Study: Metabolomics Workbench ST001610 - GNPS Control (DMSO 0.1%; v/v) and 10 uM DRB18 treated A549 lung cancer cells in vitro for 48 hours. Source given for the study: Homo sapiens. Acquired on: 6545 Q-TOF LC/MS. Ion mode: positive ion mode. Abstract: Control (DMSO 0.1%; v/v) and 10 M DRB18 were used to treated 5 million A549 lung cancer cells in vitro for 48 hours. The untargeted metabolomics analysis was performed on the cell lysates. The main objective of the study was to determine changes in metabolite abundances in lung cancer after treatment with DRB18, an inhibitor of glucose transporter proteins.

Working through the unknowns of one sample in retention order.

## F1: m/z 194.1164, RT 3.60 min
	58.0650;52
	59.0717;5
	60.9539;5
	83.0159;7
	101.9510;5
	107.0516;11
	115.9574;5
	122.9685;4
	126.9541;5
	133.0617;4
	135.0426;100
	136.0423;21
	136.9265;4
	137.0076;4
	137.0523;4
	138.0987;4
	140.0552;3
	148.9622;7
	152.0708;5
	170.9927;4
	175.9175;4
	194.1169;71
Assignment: Precursor loses C3H9N to 135.0426. Small ions: 152.0708 C8H10NO2+, 58.0650 C3H8N+.

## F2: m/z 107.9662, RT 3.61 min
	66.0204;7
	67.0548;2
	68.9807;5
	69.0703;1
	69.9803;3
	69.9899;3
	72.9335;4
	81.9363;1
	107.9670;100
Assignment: No annotation.

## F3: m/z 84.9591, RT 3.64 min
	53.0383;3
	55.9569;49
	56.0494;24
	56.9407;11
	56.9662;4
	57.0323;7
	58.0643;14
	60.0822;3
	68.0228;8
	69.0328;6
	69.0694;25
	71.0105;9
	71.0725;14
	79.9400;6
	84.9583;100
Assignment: Not annotated.

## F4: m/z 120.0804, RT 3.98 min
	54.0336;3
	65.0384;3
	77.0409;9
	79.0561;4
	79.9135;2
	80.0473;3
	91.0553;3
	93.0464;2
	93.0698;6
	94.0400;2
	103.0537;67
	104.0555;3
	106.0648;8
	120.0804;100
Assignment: Best ion formula, uncertain: C8H10N+. This ion alone may not settle the call. Estimated probability 0.52.
Peak formulas, by exact mass: 65.0384 C5H5+; 93.0698 C7H9+; 103.0537 C8H7+; 120.0804 precursor

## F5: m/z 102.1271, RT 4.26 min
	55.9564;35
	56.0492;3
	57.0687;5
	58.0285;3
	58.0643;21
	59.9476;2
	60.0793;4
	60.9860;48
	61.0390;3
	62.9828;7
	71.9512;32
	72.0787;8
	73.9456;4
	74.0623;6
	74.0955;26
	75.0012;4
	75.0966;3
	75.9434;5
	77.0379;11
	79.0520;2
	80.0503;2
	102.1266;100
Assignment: Likely formula C6H15N ([M+H]+, ion C6H16N+).

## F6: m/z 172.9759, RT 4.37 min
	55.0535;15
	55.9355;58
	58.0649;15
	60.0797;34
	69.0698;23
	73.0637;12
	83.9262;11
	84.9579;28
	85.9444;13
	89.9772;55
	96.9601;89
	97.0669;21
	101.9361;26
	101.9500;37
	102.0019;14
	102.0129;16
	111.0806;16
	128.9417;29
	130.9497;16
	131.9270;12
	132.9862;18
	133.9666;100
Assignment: Not annotated.

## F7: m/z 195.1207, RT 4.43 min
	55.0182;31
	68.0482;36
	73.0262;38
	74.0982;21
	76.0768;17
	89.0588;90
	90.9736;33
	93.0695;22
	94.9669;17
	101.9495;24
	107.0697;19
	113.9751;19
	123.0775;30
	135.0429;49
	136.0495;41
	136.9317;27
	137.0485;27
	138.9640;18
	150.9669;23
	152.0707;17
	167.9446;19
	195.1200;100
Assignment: Small ions: 107.0697 C4H11O3+, 93.0695 C7H9+, 89.0588 C4H9O2+.

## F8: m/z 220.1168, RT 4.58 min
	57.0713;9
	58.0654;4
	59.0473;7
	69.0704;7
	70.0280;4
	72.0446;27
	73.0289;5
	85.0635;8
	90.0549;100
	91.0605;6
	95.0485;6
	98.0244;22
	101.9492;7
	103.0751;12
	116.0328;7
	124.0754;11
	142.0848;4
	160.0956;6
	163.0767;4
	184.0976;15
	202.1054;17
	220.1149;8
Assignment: [M+H]+ of C9H17NO5, probably pantothenic acid, CC(C)(CO)C(O)C(=O)NCCC(=O)O. Estimated probability 0.85.
Possible structures for C9H17NO5 [M+H]+ (probability): 0.85 pantothenic acid, CC(C)(CO)C(O)C(=O)NCCC(=O)O; 0.15 not listed
Peak formulas, by exact mass: 69.0704 C5H9+; 70.0280 C3H4NO+; 72.0446 C3H6NO+; 73.0289 C3H5O2+; 90.0549 C3H8NO2+; 95.0485 C6H7O+; 98.0244 C4H4NO2+; 103.0751 C5H11O2+ (piece *C(O)C(C)(C)CO); 124.0754 C7H10NO+; 160.0956 C7H14NO3+ (piece *CNC(=O)C(O)C(C)(C)CO); 184.0976 C9H14NO3+

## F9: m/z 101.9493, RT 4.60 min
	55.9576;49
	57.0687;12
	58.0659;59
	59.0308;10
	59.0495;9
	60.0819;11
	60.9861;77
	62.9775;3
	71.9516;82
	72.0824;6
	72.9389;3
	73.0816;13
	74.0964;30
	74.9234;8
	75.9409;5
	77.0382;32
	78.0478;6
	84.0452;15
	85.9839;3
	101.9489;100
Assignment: Unknown.

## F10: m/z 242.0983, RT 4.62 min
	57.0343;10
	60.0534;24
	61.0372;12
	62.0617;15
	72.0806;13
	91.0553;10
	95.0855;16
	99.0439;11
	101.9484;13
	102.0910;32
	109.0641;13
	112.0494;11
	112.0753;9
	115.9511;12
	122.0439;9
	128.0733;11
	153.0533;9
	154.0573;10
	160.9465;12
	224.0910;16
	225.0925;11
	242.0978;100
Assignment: Small ions: 112.0494 C4H6N3O+, 72.0806 C4H10N+, 57.0343 C3H5O+.

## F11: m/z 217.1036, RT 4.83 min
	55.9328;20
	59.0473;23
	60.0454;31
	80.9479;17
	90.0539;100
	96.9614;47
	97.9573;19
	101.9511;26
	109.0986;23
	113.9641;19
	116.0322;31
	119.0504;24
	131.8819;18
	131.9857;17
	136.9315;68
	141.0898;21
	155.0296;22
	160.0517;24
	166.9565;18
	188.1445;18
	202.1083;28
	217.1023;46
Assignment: Unassigned.

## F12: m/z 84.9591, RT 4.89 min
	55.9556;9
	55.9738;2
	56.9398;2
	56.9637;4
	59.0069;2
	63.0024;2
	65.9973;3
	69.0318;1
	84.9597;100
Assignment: Reads as inorganic or metal-containing ion. Estimated probability 0.80.

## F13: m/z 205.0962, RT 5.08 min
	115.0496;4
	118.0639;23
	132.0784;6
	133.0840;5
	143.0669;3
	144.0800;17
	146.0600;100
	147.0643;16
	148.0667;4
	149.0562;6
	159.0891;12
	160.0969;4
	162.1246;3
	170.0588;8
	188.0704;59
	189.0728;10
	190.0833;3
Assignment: [M+H]+ of C11H12N2O2, probably Tryptophan, NC(Cc1c[nH]c2ccccc12)C(=O)O. Likely class: Indoles and derivatives. Estimated probability 0.82.
Possible structures for C11H12N2O2 [M+H]+ (probability): 0.82 Tryptophan, NC(Cc1c[nH]c2ccccc12)C(=O)O; 0.18 not listed
Peak formulas, by exact mass: 118.0639 C8H8N+ (piece *c1c[nH]c2ccccc12); 144.0800 C10H10N+; 146.0600 C9H8NO+; 170.0588 C11H8NO+; 188.0704 C11H10NO2+

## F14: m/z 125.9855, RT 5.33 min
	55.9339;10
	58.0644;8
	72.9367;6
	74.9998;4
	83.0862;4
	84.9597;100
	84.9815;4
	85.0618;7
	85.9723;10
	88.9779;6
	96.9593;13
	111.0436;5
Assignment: Reads as inorganic or metal-containing ion. Estimated probability 0.80.

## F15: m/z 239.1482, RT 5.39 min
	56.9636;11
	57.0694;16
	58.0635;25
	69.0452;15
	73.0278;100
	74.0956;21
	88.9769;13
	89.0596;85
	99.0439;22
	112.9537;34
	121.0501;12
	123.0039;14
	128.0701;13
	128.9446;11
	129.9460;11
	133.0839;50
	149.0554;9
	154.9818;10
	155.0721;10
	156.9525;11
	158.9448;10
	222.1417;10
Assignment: Small ions: 89.0596 C4H9O2+, 74.0956 C4H12N+, 69.0452 C3H5N2+, 57.0694 C4H9+.

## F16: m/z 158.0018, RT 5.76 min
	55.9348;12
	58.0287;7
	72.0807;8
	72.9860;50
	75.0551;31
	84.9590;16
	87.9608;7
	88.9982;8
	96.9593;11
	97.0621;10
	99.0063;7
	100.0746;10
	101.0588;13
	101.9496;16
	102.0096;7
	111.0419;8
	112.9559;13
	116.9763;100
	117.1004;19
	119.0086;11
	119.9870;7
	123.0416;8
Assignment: Small ions: 58.0287 C2H4NO+.

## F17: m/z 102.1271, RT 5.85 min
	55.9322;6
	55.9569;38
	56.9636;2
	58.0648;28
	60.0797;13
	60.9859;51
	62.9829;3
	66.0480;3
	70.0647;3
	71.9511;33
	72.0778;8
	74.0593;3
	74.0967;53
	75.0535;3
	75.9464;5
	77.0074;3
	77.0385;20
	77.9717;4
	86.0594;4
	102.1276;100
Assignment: Likely formula C6H15N ([M+H]+, ion C6H16N+).

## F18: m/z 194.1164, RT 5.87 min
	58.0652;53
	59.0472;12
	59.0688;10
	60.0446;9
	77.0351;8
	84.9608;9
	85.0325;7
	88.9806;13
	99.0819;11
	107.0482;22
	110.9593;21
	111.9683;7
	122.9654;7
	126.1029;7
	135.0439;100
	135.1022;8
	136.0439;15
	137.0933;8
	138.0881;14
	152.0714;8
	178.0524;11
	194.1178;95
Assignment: Small ions: 152.0714 C8H10NO2+, 135.1022 C6H15O3+, 60.0446 C2H6NO+, 58.0652 C3H8N+.

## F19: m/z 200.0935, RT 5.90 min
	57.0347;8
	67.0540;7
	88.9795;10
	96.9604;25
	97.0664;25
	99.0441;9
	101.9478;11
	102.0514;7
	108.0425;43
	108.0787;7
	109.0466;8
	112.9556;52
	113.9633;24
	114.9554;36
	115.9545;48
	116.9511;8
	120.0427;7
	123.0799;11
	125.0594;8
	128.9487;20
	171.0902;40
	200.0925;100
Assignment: Small ions: 67.0540 C5H7+.

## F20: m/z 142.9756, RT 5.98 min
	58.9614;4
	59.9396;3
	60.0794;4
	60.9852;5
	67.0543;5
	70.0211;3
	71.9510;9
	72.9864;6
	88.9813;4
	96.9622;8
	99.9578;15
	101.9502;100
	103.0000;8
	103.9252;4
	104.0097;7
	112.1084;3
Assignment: Reads as inorganic or metal-containing ion. Estimated probability 0.80.

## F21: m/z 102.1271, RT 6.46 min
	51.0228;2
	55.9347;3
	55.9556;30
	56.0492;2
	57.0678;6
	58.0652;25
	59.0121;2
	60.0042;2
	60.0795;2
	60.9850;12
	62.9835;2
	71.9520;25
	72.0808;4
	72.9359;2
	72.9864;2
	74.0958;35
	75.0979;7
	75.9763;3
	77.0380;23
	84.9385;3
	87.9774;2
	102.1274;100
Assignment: Likely formula C6H15N ([M+H]+, ion C6H16N+).

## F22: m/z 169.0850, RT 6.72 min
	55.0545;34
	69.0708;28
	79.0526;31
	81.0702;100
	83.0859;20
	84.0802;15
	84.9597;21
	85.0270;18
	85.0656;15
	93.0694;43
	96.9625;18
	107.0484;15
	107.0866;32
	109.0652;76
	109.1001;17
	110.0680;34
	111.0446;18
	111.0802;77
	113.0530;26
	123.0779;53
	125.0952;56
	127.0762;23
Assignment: Precursor loses CO2 to 125.0952, CH2O2 to 123.0779. Small ions: 127.0762 C7H11O2+, 111.0446 C6H7O2+, 109.0652 C7H9O+, 93.0694 C7H9+, 85.0656 C5H9O+, 83.0859 C6H11+, 81.0702 C6H9+, 69.0708 C5H9+, 55.0545 C4H7+.
